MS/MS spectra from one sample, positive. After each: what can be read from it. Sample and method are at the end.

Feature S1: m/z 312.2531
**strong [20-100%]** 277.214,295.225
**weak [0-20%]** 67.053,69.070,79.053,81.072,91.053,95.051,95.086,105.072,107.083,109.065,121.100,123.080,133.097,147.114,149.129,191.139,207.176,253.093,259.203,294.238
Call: Composition C18H34NO3+; not identified further. RT 5.4 min.

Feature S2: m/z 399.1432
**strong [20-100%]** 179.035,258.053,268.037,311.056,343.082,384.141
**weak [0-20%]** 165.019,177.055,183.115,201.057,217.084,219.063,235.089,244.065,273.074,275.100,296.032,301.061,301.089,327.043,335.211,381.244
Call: Precursor loses C4H8 to 343.082. RT 5.3 min.

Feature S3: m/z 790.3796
**strong [20-100%]** 105.071 [C8H9+],267.124 [C14H19O5+],387.180 [C22H27O6+],404.207 [C22H30NO6+]
**weak [0-20%]** 121.066 [C8H9O+],129.055,147.066 [C6H11O4+],281.103 [C14H17O6+],369.172 [C22H25O5+],388.182
Call: Ion C44H56NO12+, likely [2M+NH4]+ of C22H26O6; structure open. Another ion of the same compound would help confirm this. Confidence 0.86. RT 5.4 min.

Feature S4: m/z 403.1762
**strong [20-100%]** 119.050 [C8H7O+]
**weak [0-20%]** 81.036,83.046,91.049,111.039,137.061 [C8H9O2+],283.124
Call: Ion C22H27O7+, likely [M+H]+ of C22H26O7; structure open. Likely class: Benzene and substituted derivatives. This scan alone may not settle the call. Confidence 0.90. RT 5.3 min.
Ranked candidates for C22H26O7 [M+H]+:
  Cc1ccc(C2OC3COC(c4ccc(CO)cc4)OC3C(C(O)CO)O2)cc1 (in silico) (5%)
  Cc1ccc(C2OCC3OC(c4ccc(CO)cc4)OC(C(O)CO)C3O2)cc1 (in silico) (3%)
  Cc1ccc(C(=O)OCC(O)C(O)C(O)C2COC(c3ccc(C)cc3)O2)cc1 (in silico) (3%)
  other (89%)

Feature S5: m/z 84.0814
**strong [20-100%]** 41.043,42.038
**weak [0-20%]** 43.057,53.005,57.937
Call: Ion formula probably C5H10N+. Another ion of the same compound would help confirm this. Much of the strong signal is not assigned to this ion. RT 5.6 min.

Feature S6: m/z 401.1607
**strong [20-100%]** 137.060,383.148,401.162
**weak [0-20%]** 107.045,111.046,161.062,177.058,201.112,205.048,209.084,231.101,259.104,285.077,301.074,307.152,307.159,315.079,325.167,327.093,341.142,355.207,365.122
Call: Precursor loses H2O to 383.148, C2H4O2 to 341.142. Low-mass fragments fit 111.046 C6H7O2+. RT 5.3 min.

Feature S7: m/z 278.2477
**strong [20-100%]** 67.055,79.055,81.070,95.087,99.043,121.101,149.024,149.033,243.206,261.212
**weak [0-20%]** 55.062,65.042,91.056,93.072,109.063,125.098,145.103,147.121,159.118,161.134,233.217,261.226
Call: Composition C18H32NO+; not identified further. This scan alone may not settle the call. Much of the strong signal is not assigned to this ion. RT 5.3 min.

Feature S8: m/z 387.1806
**strong [20-100%]** 105.070 [C8H9+]
**weak [0-20%]** 69.035,79.055 [C6H7+],93.070 [C7H9+],103.058,119.050 [C8H7O+],121.066 [C8H9O+],355.112
Call: Ion C22H27O6+, likely [M+H]+ of C22H26O6; structure open. Confidence 0.90. RT 5.4 min.
Ranked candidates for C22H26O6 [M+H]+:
  Cc1ccc(C2OC3COC(c4ccc(C)cc4)OC3C(C(O)CO)O2)cc1 (51%)
  Cc1ccc(C2OCC(C3OC(c4ccc(C)cc4)OC3C(O)CO)O2)cc1 (5%)
  Cc1ccc(C2OCC(C(O)C(O)C3COC(c4ccc(C)cc4)O3)O2)cc1 (4%)
  other (40%)

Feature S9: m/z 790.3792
**strong [20-100%]** 105.071 [C8H9+],387.180 [C22H27O6+],404.207 [C22H30NO6+]
**weak [0-20%]** 121.066 [C8H9O+],147.066 [C6H11O4+],267.123 [C14H19O5+],281.100,369.170 [C22H25O5+]
Call: Ion C44H56NO12+, likely [2M+NH4]+ of C22H26O6; structure open. Another ion of the same compound would help confirm this. Confidence 0.86. RT 5.4 min.

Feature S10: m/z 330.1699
**strong [20-100%]** 98.982,107.051 [C7H7O+],133.064 [C9H9O+ (C10H15NO3 lost)],163.076 [C10H11O2+ (C9H13NO2 lost)]
**weak [0-20%]** 79.057,81.070 [C6H9+],91.054 [C7H7+],93.070 [C7H9+],95.086 [C7H11+],105.066,105.072,109.100 [C8H13+],125.095 [C8H13O+],135.116 [C10H15+ (C9H9NO4 lost)],145.068,149.094,158.120,169.129,183.136 [C11H19O2+ (C8H5NO2 lost)],200.165,259.198,277.208
Call: [M+NH4]+ of C19H20O4; probably c1cc(OCC2CO2)ccc1Cc1ccc(OCC2CO2)cc1 or a near isomer. Confidence 0.75. RT 5.4 min.
Ranked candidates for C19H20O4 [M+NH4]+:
  c1cc(OCC2CO2)ccc1Cc1ccc(OCC2CO2)cc1 (41%)
  c1ccc(OCC2CO2)c(Cc2ccccc2OCC2CO2)c1 (4%)
  other (55%)

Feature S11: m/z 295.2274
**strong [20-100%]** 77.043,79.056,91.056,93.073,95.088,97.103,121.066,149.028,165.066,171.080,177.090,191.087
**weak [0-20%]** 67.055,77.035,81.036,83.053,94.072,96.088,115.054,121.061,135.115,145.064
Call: Ion formula probably C18H31O3+. This scan alone may not settle the call. Much of the strong signal is not assigned to this ion. RT 5.6 min.

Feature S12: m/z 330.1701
**strong [20-100%]** 79.054 [C6H7+],91.055 [C7H7+],95.085 [C7H11+],98.983,105.069 [C8H9+],107.048 [C7H7O+],107.085 [C8H11+],133.064 [C9H9O+ (C10H15NO3 lost)],153.088,163.076 [C10H11O2+ (C9H13NO2 lost)],165.070 [C13H9+ (C6H15NO4 lost)],277.211,294.238,330.172 [precursor]
**weak [0-20%]** 67.055 [C5H7+],77.042,81.072 [C6H9+],121.103 [C9H13+],123.077,137.065,147.116 [C11H15+ (C8H9NO4 lost)],186.149
Call: [M+NH4]+ of C19H20O4; a weak lead is c1cc(OCC2CO2)ccc1Cc1ccc(OCC2CO2)cc1 or something close to it. Confidence 0.64. RT 5.5 min.
Ranked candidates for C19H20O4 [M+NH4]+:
  c1cc(OCC2CO2)ccc1Cc1ccc(OCC2CO2)cc1 (17%)
  other (83%)

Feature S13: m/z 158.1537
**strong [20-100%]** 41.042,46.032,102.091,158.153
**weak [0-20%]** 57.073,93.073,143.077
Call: Composition C9H20NO+; not identified further. This scan alone may not settle the call. RT 5.2 min.

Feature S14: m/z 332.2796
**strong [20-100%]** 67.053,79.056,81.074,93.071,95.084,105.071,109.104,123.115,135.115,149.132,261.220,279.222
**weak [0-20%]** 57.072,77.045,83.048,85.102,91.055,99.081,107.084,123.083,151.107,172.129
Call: Ion formula probably C18H38NO4+. RT 5.4 min.

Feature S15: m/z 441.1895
**strong [20-100%]** 137.059 [C8H9O2+],203.070 [C12H11O3+],215.071 [C13H11O3+],307.092,309.108,321.107,339.121 [C20H19O5+ (C5H10O2 lost)],357.132 [C20H21O6+ (C5H8O lost)]
**weak [0-20%]** 93.069 [C7H9+],175.076 [C11H11O2+],177.053,200.051,235.071,237.086,247.085,261.079,274.051,284.108,289.086,294.089,295.099 [C18H15O4+ (C7H14O3 lost)]
Call: [M+H]+ of C25H28O7; a weak lead is COc1cc(C2Oc3c(OC)cc(C=CC=O)cc3C2COC(=O)CC(C)C)ccc1O or something close to it. Confidence 0.51. RT 5.5 min.
Ranked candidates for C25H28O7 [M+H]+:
  COc1cc(C2Oc3c(OC)cc(C=CC=O)cc3C2COC(=O)CC(C)C)ccc1O (43%)
  other (57%)

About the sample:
Source given for the study: unidentified soil organisms
Instrument: TripleTOF 5600
Run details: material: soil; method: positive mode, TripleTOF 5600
Project: Nitrogen deposition soil samples
Keywords: untargeted soil metabolomics
Accession: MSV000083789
